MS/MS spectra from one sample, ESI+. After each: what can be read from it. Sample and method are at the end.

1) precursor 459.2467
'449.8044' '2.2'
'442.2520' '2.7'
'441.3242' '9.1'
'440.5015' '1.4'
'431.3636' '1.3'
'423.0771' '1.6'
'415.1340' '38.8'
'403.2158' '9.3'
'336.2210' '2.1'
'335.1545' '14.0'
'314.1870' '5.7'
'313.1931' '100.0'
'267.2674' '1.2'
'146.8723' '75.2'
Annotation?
Ion formula probably C21H41NaO7P+. A better scan would help confirm this. RT 453 s.

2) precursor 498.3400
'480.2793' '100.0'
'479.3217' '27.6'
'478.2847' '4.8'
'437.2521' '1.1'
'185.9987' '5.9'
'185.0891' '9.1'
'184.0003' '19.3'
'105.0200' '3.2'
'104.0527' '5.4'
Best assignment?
Ion formula probably C27H48NO7+. A better scan would help confirm this. Some main peaks are unassigned, so the spectrum may be mixed. RT 460 s.

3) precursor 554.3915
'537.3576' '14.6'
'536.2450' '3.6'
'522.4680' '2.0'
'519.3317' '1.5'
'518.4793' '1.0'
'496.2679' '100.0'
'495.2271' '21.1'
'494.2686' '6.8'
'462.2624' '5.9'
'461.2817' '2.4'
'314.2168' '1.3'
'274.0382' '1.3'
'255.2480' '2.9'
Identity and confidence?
Ion formula probably C26H57N3O7P+. A better scan would help confirm this. Some main peaks are unassigned, so the spectrum may be mixed. RT 461 s.

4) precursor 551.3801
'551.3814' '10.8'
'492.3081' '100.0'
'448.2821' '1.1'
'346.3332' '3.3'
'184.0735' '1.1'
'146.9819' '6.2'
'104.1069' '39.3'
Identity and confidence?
Precursor loses C3H9N to 492.3081. Fragments with one fitting formula: 104.1069 C5H14NO+. RT 462 s.

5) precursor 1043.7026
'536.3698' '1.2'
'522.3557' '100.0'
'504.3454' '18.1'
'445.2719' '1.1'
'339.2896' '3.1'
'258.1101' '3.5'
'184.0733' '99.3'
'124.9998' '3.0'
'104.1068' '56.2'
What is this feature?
Fragment formulas: 184.0733 C5H15NO4P+, 104.1068 C5H14NO+. The ion is C52H105N2O14P2+. Class: Glycerophospholipids. Estimated probability 0.99. RT 467 s.

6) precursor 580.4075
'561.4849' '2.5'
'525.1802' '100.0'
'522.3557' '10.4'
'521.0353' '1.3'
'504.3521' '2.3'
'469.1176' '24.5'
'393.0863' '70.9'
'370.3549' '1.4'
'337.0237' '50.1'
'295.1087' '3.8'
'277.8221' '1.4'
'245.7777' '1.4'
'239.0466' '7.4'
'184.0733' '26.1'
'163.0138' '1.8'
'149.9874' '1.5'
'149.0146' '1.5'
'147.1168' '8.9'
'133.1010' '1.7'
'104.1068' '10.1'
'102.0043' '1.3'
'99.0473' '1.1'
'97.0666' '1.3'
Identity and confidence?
Ion formula probably C28H59N3O7P+. A better scan would help confirm this. Some main peaks are unassigned, so the spectrum may be mixed. RT 467 s.

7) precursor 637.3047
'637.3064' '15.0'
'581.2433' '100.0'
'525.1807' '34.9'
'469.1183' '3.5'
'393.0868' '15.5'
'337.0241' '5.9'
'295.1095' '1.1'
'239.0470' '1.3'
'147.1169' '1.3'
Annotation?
Precursor loses C4H8 to 581.2433. Ion formula probably C33H51O8P2+. Another ion of the same compound would help confirm this. Estimated probability 0.67. RT 468 s.

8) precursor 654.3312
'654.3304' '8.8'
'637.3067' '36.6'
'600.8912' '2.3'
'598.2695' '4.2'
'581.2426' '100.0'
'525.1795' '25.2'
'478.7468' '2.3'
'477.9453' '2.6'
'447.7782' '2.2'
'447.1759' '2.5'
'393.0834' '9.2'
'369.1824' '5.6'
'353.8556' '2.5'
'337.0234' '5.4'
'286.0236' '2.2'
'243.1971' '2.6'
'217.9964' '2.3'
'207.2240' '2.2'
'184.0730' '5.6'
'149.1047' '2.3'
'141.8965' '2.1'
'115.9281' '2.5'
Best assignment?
Precursor loses NH3 to 637.3067. Main product ions: 637.3067 C33H51O8P2+, 581.2426 C29H43O8P2+. Ion formula probably C33H54NO8P2+. Estimated probability 0.58. RT 469 s.
Candidates for C33H50O8P2 [M+NH4]+, with the chance of each: CC(C)(C)c1ccc(OP2(=O)OCC3(CO2)COP(=O)(Oc2ccc(C(C)(C)C)cc2C(C)(C)C)OC3)c(C(C)(C)C)c1: 33% | something else: 67%

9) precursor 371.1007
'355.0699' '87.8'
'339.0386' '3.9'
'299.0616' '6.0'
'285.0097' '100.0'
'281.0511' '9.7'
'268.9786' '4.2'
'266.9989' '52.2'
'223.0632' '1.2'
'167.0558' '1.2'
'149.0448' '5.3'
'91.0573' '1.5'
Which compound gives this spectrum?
Likely siloxane background ion. A better scan would help confirm this. Estimated probability 0.93. RT 470 s.

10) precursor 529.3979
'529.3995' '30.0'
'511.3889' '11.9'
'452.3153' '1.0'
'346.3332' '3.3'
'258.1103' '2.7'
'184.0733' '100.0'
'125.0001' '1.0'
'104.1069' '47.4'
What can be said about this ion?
Precursor loses H2O to 511.3889. Tentative formulas, best first: C32H53N2O4+ 0.82. The first would be C32H52N2O4 as [M+H]+. If C32H53N2O4+: main product ions: 511.3889 C32H51N2O3+, 104.1069 C5H14NO+. RT 470 s.

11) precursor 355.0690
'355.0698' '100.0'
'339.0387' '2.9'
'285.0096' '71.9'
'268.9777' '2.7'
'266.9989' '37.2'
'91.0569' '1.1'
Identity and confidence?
Likely siloxane background ion. Estimated probability 0.95. RT 471 s.

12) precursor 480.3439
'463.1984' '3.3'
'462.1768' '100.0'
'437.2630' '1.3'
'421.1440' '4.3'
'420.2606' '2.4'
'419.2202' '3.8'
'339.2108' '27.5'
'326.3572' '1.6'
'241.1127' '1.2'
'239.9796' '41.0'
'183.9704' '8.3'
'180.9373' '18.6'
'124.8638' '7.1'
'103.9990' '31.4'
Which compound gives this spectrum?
The ion is C24H51NO6P+. A better scan would help confirm this. RT 486 s.

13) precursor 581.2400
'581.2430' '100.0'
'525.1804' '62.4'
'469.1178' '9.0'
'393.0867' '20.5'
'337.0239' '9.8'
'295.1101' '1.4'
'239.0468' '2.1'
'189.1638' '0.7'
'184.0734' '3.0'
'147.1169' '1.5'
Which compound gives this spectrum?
Tentative formulas, best first: C23H42NaO15+ 0.27. RT 487 s.

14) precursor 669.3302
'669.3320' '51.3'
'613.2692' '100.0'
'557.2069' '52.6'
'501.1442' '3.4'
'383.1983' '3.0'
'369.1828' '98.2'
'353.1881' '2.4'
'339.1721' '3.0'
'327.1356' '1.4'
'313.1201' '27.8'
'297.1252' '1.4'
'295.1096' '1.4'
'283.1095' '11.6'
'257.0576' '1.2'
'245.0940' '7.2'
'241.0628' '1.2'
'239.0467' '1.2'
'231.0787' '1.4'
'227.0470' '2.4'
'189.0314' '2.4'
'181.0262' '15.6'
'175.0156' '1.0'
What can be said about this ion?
Precursor loses C4H8 to 613.2692. Tentative formulas, best first: C34H55O9P2+ 0.17. RT 489 s.

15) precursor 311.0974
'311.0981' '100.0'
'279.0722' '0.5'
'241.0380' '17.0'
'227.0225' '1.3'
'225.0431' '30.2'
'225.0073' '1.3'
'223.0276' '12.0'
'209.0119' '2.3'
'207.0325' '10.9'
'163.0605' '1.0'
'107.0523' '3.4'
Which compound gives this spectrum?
Likely siloxane background ion. Estimated probability 0.95. RT 490 s.

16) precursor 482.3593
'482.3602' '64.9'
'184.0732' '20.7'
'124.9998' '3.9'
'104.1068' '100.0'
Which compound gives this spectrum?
Likely the lipid LPC O-16:0 (C24H52NO6P, [M+H]+). Estimated probability 0.84. RT 493 s.

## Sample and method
Organism or sample type: Homo sapiens
Instrument: LTQ Velos ETD
Run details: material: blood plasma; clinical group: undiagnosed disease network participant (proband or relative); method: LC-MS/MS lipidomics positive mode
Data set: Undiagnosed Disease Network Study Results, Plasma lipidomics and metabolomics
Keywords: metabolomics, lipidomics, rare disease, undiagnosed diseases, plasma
